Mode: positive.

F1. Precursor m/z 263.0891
81.0337:0.055 [C5H5O+] 87.0442:1.000 [C4H7O2+] 130.1018:0.042 263.0888:0.957 [C12H16NaO5+ precursor]
Assignment: Ion formula probably C12H16NaO5+. Another ion of the same compound would help confirm this. Estimated probability 0.60. tR 108 s.

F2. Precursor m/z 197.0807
55.0184:0.019 73.0288:0.283 [C3H5O2+] 91.0391:0.011 91.0544:0.018 93.0699:0.016
95.0494:0.017 97.0647:0.012 97.9118:0.011 107.0851:0.010 109.0651:0.019
109.1009:0.013 110.0365:0.013 111.0445:0.016 125.0598:0.293 [C7H9O2+] 133.0289:0.011
137.0602:0.036 137.0960:0.022 149.0595:0.012 151.0391:1.000 [C8H7O3+] 151.0754:0.056 [C9H11O2+]
151.1114:0.022 165.0553:0.012 179.0704:0.378 [C10H11O3+] 179.1063:0.020 182.0580:0.010
197.0808:0.136 [C10H13O4+ precursor]
Assignment: [M+H]+ of C10H12O4; best candidate, uncertain: beta-Hydroxypropiovanillone, COc1cc(C(=O)CCO)ccc1O. Class: Organooxygen compounds. Estimated probability 0.58. tR 108 s.
Candidates for C10H12O4 [M+H]+, with the chance of each: beta-Hydroxypropiovanillone, COc1cc(C(=O)CCO)ccc1O, p=0.58 | 3-hydroxy-1-(3-hydroxy-4-methoxyphenyl)propan-1-one, COc1ccc(C(=O)CCO)cc1O, p=0.03 | not listed, p=0.39

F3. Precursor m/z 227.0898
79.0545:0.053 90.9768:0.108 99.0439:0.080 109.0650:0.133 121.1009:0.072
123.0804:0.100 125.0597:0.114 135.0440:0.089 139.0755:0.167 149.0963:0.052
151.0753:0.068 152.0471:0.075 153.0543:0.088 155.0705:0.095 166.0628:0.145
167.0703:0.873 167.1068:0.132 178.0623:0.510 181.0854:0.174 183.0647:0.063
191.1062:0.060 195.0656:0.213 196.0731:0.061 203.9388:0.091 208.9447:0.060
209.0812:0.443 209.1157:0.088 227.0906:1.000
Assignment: Ion formula probably C9H16NaO5+. This spectrum alone may not be enough to confirm it. tR 114 s.

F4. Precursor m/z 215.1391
56.0501:0.017 57.0339:0.023 61.0401:0.240 67.0546:0.059 [C5H7+] 69.0703:0.030
70.0291:0.026 71.0131:0.059 [C3H3O2+] 71.0496:0.023 72.0446:0.017 84.9601:0.047
85.0398:0.162 [C3H5N2O+] 87.0552:0.021 93.0699:0.027 95.0855:0.173 [C7H11+] 97.0650:0.018
99.0441:0.040 [C5H7O2+] 109.1014:0.087 [C8H13+] 111.0805:0.019 126.1281:0.019 137.0961:0.037 [C9H13O+]
151.0757:0.016 154.1226:0.099 [C9H16NO+] 155.1067:0.864 [C9H15O2+] 158.9284:0.023 176.9389:0.045
194.9491:0.021 204.9333:0.016 215.1395:1.000 [C10H19N2O3+ precursor]
Assignment: [M+H]+ of C10H18N2O3; best candidate, uncertain: Dethiobiotin, CC1NC(=O)NC1CCCCCC(=O)O. Estimated probability 0.59. tR 127 s.
Candidates for C10H18N2O3 [M+H]+, with the chance of each: Dethiobiotin, CC1NC(=O)NC1CCCCCC(=O)O, p=0.59 | not listed, p=0.41

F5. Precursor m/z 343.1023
69.0339:0.034 81.0338:0.121 [C5H5O+] 81.0700:0.012 85.0286:0.049 [C4H5O2+] 95.0492:0.016
97.0284:0.023 99.0440:0.019 109.0285:0.059 [C6H5O2+] 123.0441:0.021 123.1168:0.017
127.0388:0.018 140.0468:0.056 143.0941:0.060 145.0495:0.016 155.0703:0.057 [C8H11O3+]
156.1018:0.012 171.0655:0.023 181.0497:1.000 [C9H9O4+] 199.0602:0.038 202.1075:0.033
243.1463:0.030 325.0926:0.102 [C15H17O8+]
Assignment: [M+H-H2O]+ of C15H20O10; a weak lead is COc1cc(C(=O)OCC2OC(O)C(O)C(O)C2O)cc(OC)c1O or something close to it. Class: Tannins. Estimated probability 0.59. tR 145 s.
Candidates for C15H20O10 [M+H-H2O]+, with the chance of each: COc1cc(C(=O)OCC2OC(O)C(O)C(O)C2O)cc(OC)c1O, p=0.59 | Benzoic acid + 1O, 2MeO, O-Hex, COc1cc(C(=O)OC2OC(CO)C(O)C(O)C2O)cc(OC)c1O, p=0.05 | not listed, p=0.36

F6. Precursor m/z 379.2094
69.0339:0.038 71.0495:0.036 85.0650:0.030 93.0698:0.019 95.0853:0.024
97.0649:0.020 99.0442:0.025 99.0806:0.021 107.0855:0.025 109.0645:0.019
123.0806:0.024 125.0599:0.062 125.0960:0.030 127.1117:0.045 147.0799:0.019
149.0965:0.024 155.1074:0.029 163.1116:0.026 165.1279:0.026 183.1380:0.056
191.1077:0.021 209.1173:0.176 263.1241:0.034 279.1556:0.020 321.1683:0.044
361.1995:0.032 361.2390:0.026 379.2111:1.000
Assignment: Neutral losses: H2O to 361.1995. Small ions: 165.1279 C11H17O+, 163.1116 C11H15O+, 149.0965 C10H13O+, 127.1117 C8H15O+, 125.0960 C8H13O+, 125.0599 C7H9O2+, 123.0806 C8H11O+, 109.0645 C7H9O+, 107.0855 C8H11+, 99.0806 C6H11O+, 99.0442 C5H7O2+, 97.0649 C6H9O+, 95.0853 C7H11+, 93.0698 C7H9+, 85.0650 C5H9O+, 71.0495 C4H7O+, 69.0339 C4H5O+. Tentative formulas, best first: C19H32NaO6+ (score 0.22, explains 87%). tR 192 s.

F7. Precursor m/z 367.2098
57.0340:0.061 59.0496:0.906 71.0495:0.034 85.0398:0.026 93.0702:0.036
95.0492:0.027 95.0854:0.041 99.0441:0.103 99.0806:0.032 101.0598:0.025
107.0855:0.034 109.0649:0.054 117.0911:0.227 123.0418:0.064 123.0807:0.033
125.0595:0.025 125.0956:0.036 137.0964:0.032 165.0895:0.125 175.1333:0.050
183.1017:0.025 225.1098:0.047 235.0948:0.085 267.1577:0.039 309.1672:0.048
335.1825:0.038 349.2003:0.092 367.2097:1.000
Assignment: Neutral losses: H2O to 349.2003. Small ions: 117.0911 C6H13O2+, 109.0649 C7H9O+, 99.0441 C5H7O2+, 59.0496 C3H7O+, 57.0340 C3H5O+. tR 203 s.

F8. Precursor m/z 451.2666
89.0601:0.019 [C4H9O2+] 95.0495:0.018 [C6H7O+] 99.0440:0.020 [C5H7O2+] 107.0858:0.020 [C8H11+] 109.0653:0.032 [C7H9O+]
123.0415:0.028 [C5H8NaO2+] 125.0965:0.017 [C8H13O+] 163.0743:0.021 191.1051:0.020 [C10H16NaO2+] 193.1213:0.022
225.1102:0.063 [C10H18NaO4+] 235.0955:0.027 249.1117:0.020 249.1461:0.028 [C13H22NaO3+] 251.1269:0.047
277.1434:0.020 279.1574:0.022 [C14H24NaO4+] 309.1330:0.023 309.1667:0.027 [C15H26NaO5+] 333.2052:0.017 [C20H29O4+]
335.1832:0.254 [C17H28NaO5+] 335.2215:0.020 [C20H31O4+] 349.1983:0.030 [C18H30NaO5+] 351.2169:0.022 [C20H31O5+] 377.1944:0.025 [C19H30NaO6+]
393.2263:0.136 433.2600:0.042 451.2697:1.000 [C23H40NaO7+ precursor]
Assignment: Likely formula C23H40O7 ([M+Na]+, ion C23H40NaO7+). A better scan would help confirm this. Estimated probability 0.81. tR 219 s.

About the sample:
Organism or sample type: Homo sapiens
Acquired on: Q Exactive
Time: day 5
Treatment: bacteriophage therapy with antibiotics
Clinical group: Staphylococcus aureus device infection
Material: skin swab
Extract: ethanol-water (1:1)
Method: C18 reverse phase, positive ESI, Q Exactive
Dataset: Bacteriophage
Keywords: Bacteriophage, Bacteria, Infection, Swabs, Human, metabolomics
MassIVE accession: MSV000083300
